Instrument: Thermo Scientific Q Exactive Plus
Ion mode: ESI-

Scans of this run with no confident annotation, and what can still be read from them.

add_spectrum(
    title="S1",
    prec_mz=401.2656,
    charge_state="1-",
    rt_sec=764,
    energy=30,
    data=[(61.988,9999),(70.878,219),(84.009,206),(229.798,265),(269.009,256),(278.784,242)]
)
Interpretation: Best ion formula, uncertain: C20H37N2O6-. Estimated probability 0.85.

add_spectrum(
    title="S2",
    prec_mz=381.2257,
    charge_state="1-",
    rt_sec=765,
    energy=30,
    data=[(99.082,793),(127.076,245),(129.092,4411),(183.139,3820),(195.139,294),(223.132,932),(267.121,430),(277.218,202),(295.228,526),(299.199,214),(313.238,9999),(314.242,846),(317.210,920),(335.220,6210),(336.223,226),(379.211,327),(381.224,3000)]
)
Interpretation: Best ion formula, uncertain: C19H34NaO6-. Another ion of the same compound would help confirm this. Estimated probability 0.83.
Assigned peaks: 99.082 = C6H11O-; 129.092 = C7H13O2-; 183.139 = C11H19O2-; 223.132 = C11H20NaO3-; 267.121 = C12H20NaO5-; 295.228 = C18H31O3- loss of CH3NaO3; 313.238 = C18H33O4- loss of CHNaO2; 317.210 = C18H30NaO3- loss of CH2O2 + H2O; 335.220 = C18H32NaO4- loss of CH2O2; 381.224 = precursor

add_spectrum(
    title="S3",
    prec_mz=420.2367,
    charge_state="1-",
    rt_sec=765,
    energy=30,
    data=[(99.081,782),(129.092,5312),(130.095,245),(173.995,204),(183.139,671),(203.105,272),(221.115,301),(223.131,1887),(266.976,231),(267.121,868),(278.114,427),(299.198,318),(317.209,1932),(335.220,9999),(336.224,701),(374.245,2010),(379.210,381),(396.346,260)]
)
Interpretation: No formula scored well. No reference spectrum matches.

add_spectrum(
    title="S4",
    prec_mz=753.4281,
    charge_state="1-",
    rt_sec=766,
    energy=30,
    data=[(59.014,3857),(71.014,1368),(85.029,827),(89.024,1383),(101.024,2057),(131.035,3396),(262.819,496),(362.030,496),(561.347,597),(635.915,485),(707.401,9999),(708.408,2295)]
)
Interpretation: No formula scored well. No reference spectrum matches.

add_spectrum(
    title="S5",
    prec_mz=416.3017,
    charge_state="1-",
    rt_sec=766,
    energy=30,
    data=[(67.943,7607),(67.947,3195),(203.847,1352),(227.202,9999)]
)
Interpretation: Tentatively the lipid CAR 14:0 (C21H41NO4, [M+HCOO]-). Much of the strong signal is not assigned to this ion.

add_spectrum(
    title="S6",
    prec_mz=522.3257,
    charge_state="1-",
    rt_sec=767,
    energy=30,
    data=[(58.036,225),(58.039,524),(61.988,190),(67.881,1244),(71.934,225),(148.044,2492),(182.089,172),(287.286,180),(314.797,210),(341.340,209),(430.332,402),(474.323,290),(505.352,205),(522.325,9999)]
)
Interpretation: [M-H]- of C29H49NO5S; probably Met-DCA, CSCCC(NC(=O)CCC(C)C1CCC2C3CCC4CC(O)CCC4(C)C3CC(O)C12C)C(=O)O or a near isomer. Likely class: Steroids and steroid derivatives. Estimated probability 0.71.
Assigned peaks: 148.044 = C5H10NO2S-; 430.332 = C27H44NO3- loss of C2H4O2S; 474.323 = C28H44NO5- loss of CH4S; 522.325 = precursor
Candidates for C29H49NO5S [M-H]-, with the chance of each: 17% Met-CDCA, CSCCC(NC(=O)CCC(C)C1CCC2C3C(O)CC4CC(O)CCC4(C)C3CCC12C)C(=O)O; 14% Met-DCA, CSCCC(NC(=O)CCC(C)C1CCC2C3CCC4CC(O)CCC4(C)C3CC(O)C12C)C(=O)O; 69% other

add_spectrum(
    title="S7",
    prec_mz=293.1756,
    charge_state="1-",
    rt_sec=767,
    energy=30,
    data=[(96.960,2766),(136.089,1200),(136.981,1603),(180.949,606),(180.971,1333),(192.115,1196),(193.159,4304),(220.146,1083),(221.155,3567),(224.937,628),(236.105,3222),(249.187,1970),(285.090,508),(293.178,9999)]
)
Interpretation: Losses from the precursor: CO2 to 249.187. Formula candidates: C17H25O4- (score 0.87, explains 62%). Assuming C17H25O4-: assigned ions: 249.187 C16H25O2-, 221.155 C14H21O2-, 193.159 C13H21O-. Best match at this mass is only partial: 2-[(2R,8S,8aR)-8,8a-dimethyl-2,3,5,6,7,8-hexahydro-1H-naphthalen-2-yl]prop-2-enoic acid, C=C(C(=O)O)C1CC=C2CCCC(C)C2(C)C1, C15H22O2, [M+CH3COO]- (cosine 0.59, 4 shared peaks).

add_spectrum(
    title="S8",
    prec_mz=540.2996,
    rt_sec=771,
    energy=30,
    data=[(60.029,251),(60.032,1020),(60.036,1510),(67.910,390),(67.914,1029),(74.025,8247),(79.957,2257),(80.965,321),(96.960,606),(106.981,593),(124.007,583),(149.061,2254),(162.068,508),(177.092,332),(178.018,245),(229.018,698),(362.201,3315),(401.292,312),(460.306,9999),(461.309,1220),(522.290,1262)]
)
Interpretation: Formula candidates: C28H46NO7S- (score 0.87, explains 81%). Top candidate: [M-H]- of C28H47NO7S. Assuming C28H46NO7S-: main product ions: 522.290 C28H44NO6S-, 460.306 C27H42NO5-, 362.201 C17H32NO5S-, 229.018 C9H9O5S-, 149.061 C9H9O2-, 124.007 C2H6NO3S-, 106.981 C2H3O3S-, 96.960 HO4S-, 74.025 C2H4NO2-. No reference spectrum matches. The spectrum may be mixed.
